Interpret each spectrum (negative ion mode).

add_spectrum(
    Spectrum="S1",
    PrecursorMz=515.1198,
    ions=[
    (135.045, 30, "C8H7O2- from *C=Cc1ccc(O)c(O)c1"),
    (173.046, 61, "C7H9O5-"),
    (179.035, 100, "C9H7O4- caffeate"),
    (191.056, 76, "C7H11O6- quinate"),
    (353.086, 27, "C16H17O9-")
]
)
Likely 3,4-di-O-caffeoylquinic acid, O=C(C=Cc1ccc(O)c(O)c1)OC1CC(O)(C(=O)O)CC(O)C1OC(=O)C=Cc1ccc(O)c(O)c1 (C25H24O12, [M-H]-). Likely class: Organooxygen compounds. (p = 0.70). Retention 5.1 min. CE 30.
Structure candidates for C25H24O12 [M-H]-, most likely first: 0.70 3,4-di-O-caffeoylquinic acid, O=C(C=Cc1ccc(O)c(O)c1)OC1CC(O)(C(=O)O)CC(O)C1OC(=O)C=Cc1ccc(O)c(O)c1; 0.05 Isochlorogenic acid A, O=C(C=Cc1ccc(O)c(O)c1)OC1CC(O)(C(=O)O)CC(OC(=O)C=Cc2ccc(O)c(O)c2)C1O; 0.25 not listed

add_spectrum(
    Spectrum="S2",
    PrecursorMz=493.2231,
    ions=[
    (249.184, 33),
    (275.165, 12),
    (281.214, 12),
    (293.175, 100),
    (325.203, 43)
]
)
Tentative formulas, best first: C23H34N4O6P-, score 0.12. Retention 5.2 min. CE 30.

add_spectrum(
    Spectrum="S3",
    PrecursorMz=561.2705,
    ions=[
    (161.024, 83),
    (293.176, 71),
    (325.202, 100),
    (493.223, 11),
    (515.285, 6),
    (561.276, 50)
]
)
Tentative formulas, best first: C30H41O10-, score 0.50. The spectrum may be mixed. Retention 5.3 min. CE 30.

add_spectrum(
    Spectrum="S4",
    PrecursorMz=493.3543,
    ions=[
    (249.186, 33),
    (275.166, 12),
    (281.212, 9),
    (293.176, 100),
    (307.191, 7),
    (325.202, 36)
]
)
Tentative formulas, best first: C29H49O6-, score 0.93. Top candidate: [M-H]- of C29H50O6. Under C29H49O6-: fragments: 325.202 C18H29O5-, 307.191 C18H27O4-, 293.176 C17H25O4-, 281.212 C17H29O3-, 275.166 C17H23O3-, 249.186 C16H25O2-. The spectrum may be mixed. Retention 5.3 min. CE 30.

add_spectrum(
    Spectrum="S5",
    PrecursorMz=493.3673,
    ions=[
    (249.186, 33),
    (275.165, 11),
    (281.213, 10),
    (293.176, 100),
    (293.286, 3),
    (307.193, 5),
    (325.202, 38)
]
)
Tentative formulas, best first: C28H49N2O5-, score 0.27. The spectrum may be mixed. Retention 5.3 min. CE 30.

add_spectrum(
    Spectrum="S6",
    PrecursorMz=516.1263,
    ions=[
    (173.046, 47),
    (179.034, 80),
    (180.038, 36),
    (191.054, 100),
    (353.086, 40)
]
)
Tentative composition C25H23O12-. The selected precursor is its M+1 isotope peak. (p = 0.89). Retention 5.3 min. CE 30.

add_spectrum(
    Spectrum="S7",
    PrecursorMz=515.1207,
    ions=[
    (173.045, 60, "C7H9O5-"),
    (179.035, 100, "C9H7O4- caffeate"),
    (191.055, 96),
    (353.087, 36, "C16H17O9-")
]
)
Likely 3,4-di-O-caffeoylquinic acid, O=C(C=Cc1ccc(O)c(O)c1)OC1CC(O)(C(=O)O)CC(O)C1OC(=O)C=Cc1ccc(O)c(O)c1 (C25H24O12, [M-H]-). Likely class: Organooxygen compounds. (p = 0.70). Retention 5.4 min. CE 30.
Structure candidates for C25H24O12 [M-H]-, most likely first: 0.70 3,4-di-O-caffeoylquinic acid, O=C(C=Cc1ccc(O)c(O)c1)OC1CC(O)(C(=O)O)CC(O)C1OC(=O)C=Cc1ccc(O)c(O)c1; 0.05 Isochlorogenic acid A, O=C(C=Cc1ccc(O)c(O)c1)OC1CC(O)(C(=O)O)CC(OC(=O)C=Cc2ccc(O)c(O)c2)C1O; 0.25 not listed

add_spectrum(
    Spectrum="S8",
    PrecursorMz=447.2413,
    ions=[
    (135.045, 12, "C8H7O2-"),
    (161.024, 100, "C9H5O3-"),
    (285.209, 22),
    (429.227, 14, "C25H33O6- (loss of H2O)")
]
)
The ion is C25H35O7-. This scan alone may not settle the call. (p = 0.94). Retention 5.4 min. CE 30.

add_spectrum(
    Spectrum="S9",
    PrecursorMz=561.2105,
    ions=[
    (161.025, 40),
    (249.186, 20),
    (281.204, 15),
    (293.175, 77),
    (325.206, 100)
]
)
Tentative formulas, best first: C28H37N2O6S2-, score 0.24. Retention 5.4 min. CE 30.

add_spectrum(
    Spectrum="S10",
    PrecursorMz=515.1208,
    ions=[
    (135.046, 27, "C8H7O2- from *C=Cc1ccc(O)c(O)c1"),
    (173.046, 61, "C7H9O5-"),
    (179.035, 99, "C9H7O4- caffeate"),
    (191.056, 100, "C7H11O6- quinate"),
    (353.089, 26),
    (447.133, 28)
]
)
Likely 3,4-di-O-caffeoylquinic acid, O=C(C=Cc1ccc(O)c(O)c1)OC1CC(O)(C(=O)O)CC(O)C1OC(=O)C=Cc1ccc(O)c(O)c1 (C25H24O12, [M-H]-). Likely class: Organooxygen compounds. (p = 0.70). Retention 5.6 min. CE 30.
Structure candidates for C25H24O12 [M-H]-, most likely first: 0.70 3,4-di-O-caffeoylquinic acid, O=C(C=Cc1ccc(O)c(O)c1)OC1CC(O)(C(=O)O)CC(O)C1OC(=O)C=Cc1ccc(O)c(O)c1; 0.05 Isochlorogenic acid A, O=C(C=Cc1ccc(O)c(O)c1)OC1CC(O)(C(=O)O)CC(OC(=O)C=Cc2ccc(O)c(O)c2)C1O; 0.25 not listed

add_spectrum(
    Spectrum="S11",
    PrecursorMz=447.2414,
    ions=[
    (152.995, 50),
    (161.024, 100, "C9H5O3-"),
    (279.234, 48, "C18H31O2-")
]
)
Likely formula C25H36O7 ([M-H]-, ion C25H35O7-). This scan alone may not settle the call. (p = 0.90) The spectrum may be mixed. Retention 5.6 min. CE 30.

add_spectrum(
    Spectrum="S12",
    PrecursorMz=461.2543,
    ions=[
    (129.056, 66, "C6H9O3-"),
    (135.045, 56, "C8H7O2-"),
    (167.009, 44),
    (179.034, 100, "C9H7O4-"),
    (293.212, 93, "C18H29O3-"),
    (461.254, 65, "precursor")
]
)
The ion is C26H37O7-. This scan alone may not settle the call. (p = 0.93). Retention 6.0 min. CE 30.
Structure candidates for C26H38O7 [M-H]-, most likely first: 0.11 COC(=O)C1C(=O)C(C)=C2OC3(CC2(C)C1CO)C(C)CCC1C(C)(C)OC(=O)CCC13C; 0.04 Asnovolin B, COC(=O)C1C(=O)C(C)=C2OC3(CC2(CO)C1C)C(C)CCC1C(C)(C)OC(=O)CCC13C; 0.85 not listed

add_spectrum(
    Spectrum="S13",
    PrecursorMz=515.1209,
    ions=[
    (173.044, 29, "C7H9O5-"),
    (179.035, 100, "C9H7O4-"),
    (191.056, 92, "C7H11O6-"),
    (353.087, 53, "C16H17O9-")
]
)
Tentatively 3,4-di-O-caffeoylquinic acid, O=C(C=Cc1ccc(O)c(O)c1)OC1CC(O)(C(=O)O)CC(O)C1OC(=O)C=Cc1ccc(O)c(O)c1 (C25H24O12, [M-H]-). Likely class: Organooxygen compounds. (p = 0.70). Retention 6.1 min. CE 30.
Structure candidates for C25H24O12 [M-H]-, most likely first: 0.70 3,4-di-O-caffeoylquinic acid, O=C(C=Cc1ccc(O)c(O)c1)OC1CC(O)(C(=O)O)CC(O)C1OC(=O)C=Cc1ccc(O)c(O)c1; 0.05 Isochlorogenic acid A, O=C(C=Cc1ccc(O)c(O)c1)OC1CC(O)(C(=O)O)CC(OC(=O)C=Cc2ccc(O)c(O)c2)C1O; 0.25 not listed

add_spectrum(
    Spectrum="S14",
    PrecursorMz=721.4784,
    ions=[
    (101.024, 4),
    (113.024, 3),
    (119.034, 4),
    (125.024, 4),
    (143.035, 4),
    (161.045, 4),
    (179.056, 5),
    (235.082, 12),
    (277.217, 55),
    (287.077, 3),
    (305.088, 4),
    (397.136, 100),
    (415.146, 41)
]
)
Tentative formulas, best first: C36H70N2O10P-, score 0.22. The spectrum may be mixed. Retention 6.2 min. CE 30.

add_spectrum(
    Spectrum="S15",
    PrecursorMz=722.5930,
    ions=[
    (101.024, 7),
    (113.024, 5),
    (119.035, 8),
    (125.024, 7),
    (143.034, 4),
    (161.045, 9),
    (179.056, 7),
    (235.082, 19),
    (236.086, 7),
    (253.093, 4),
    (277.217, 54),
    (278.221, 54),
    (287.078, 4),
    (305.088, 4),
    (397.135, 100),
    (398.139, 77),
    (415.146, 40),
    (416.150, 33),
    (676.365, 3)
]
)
Low-mass fragments fit 113.024 C5H5O3-, 101.024 C4H5O3-. The spectrum may be mixed. Retention 6.3 min. CE 30.

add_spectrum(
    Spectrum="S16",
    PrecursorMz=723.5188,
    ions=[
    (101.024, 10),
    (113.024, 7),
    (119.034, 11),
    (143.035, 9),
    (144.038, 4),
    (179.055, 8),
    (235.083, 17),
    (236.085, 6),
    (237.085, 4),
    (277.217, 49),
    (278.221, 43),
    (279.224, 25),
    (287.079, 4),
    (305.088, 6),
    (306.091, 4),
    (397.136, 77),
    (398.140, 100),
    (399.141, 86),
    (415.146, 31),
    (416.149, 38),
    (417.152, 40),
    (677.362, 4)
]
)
Low-mass fragments fit 113.024 C5H5O3-, 101.024 C4H5O3-. The spectrum may be mixed. Retention 6.3 min. CE 30.

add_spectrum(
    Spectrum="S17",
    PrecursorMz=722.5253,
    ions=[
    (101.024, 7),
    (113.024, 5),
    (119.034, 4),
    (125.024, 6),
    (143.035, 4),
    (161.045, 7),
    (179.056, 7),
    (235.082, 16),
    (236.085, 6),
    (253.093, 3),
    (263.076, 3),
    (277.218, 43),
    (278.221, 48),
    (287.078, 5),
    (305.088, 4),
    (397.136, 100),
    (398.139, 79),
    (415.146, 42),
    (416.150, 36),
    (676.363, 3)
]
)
Low-mass fragments fit 125.024 C6H5O3-, 113.024 C5H5O3-, 101.024 C4H5O3-. The spectrum may be mixed. Retention 6.3 min. CE 30.

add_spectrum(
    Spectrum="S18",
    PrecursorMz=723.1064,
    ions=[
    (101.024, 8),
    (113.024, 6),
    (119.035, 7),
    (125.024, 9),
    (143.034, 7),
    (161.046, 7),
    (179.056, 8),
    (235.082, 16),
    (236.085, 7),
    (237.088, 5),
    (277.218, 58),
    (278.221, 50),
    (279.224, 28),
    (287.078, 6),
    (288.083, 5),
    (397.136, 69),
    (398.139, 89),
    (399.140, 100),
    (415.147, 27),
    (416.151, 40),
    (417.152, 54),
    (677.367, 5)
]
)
Low-mass fragments fit 113.024 C5H5O3-, 101.024 C4H5O3-. The spectrum may be mixed. Retention 6.3 min. CE 30.

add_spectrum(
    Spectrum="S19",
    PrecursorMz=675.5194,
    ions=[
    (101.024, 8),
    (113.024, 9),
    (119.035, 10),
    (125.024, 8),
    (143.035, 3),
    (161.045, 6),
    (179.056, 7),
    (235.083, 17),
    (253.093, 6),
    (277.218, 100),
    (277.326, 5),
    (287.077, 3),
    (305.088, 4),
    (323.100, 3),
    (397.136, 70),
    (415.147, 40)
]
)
Low-mass fragments fit 125.024 C6H5O3-, 119.035 C4H7O4-, 113.024 C5H5O3-, 101.024 C4H5O3-. The spectrum may be mixed. Retention 6.4 min. CE 30.

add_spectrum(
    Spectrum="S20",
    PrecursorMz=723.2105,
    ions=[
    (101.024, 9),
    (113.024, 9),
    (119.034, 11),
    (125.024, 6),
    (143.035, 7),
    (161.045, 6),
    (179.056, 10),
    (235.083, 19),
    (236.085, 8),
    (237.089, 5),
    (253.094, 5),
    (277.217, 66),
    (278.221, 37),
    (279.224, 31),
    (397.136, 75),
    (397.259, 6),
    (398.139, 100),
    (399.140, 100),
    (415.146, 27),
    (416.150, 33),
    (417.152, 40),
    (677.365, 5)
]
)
Low-mass fragments fit 125.024 C6H5O3-, 113.024 C5H5O3-, 101.024 C4H5O3-. The spectrum may be mixed. Retention 6.4 min. CE 30.

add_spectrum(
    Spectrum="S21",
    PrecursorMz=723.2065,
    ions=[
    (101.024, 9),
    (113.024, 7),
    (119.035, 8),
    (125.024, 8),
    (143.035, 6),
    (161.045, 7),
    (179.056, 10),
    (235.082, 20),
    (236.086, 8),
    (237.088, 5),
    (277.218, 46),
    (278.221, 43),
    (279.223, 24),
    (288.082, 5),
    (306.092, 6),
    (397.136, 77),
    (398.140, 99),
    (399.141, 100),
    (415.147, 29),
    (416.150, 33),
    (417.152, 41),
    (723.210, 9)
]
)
Low-mass fragments fit 113.024 C5H5O3-, 101.024 C4H5O3-. Tentative formulas, best first: C35H35N2O15-, score 0.14. The spectrum may be mixed. Retention 6.4 min. CE 30.

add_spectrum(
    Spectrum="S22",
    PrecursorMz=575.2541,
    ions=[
    (161.088, 2),
    (164.989, 4),
    (176.985, 4, "C5H5O5S-"),
    (225.006, 12, "C6H9O7S-"),
    (299.041, 5, "C12H11O9-"),
    (575.254, 100, "precursor")
]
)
Tentative composition C27H43O11S-. (p = 0.72). Retention 6.6 min. CE 30.

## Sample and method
Sample origin: Ipomoea batatas
MS platform: Shimadzu LCMS-9030
Strain: Bellevue
Method: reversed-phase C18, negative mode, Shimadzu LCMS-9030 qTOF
Material: leaves
Extract: 80% methanol
Sample metadata: sample source: leaves Biological Replication; number: 4
Study: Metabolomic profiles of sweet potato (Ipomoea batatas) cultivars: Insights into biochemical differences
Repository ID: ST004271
